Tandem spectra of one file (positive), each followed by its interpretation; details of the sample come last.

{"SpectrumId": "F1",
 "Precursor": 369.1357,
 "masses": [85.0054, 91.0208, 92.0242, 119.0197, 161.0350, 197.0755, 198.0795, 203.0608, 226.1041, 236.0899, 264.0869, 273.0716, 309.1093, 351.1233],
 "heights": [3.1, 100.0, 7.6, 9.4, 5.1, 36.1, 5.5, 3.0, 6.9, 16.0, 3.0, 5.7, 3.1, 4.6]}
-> Candidate ion formulas, none certain: C13H25N2O8S+ (94% of fragment height). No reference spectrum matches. Eluted at 46 s.

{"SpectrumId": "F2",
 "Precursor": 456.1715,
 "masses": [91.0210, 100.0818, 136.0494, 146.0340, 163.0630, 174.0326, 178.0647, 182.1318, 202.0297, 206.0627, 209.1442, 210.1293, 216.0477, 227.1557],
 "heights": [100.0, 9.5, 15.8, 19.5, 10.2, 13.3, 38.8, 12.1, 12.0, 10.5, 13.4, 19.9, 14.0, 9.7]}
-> No formula scored well. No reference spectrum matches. Eluted at 60 s.

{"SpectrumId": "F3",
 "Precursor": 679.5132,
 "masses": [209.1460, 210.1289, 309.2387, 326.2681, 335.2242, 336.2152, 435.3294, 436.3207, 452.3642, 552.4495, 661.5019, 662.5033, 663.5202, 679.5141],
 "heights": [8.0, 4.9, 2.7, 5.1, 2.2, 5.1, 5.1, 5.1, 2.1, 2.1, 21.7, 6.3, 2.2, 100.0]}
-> Mass differences fit H2O to 661.5019. No formula scored well. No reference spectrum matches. Eluted at 39 s.

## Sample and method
Sample origin: Cyanobacteria
Instrument: maXis
Sample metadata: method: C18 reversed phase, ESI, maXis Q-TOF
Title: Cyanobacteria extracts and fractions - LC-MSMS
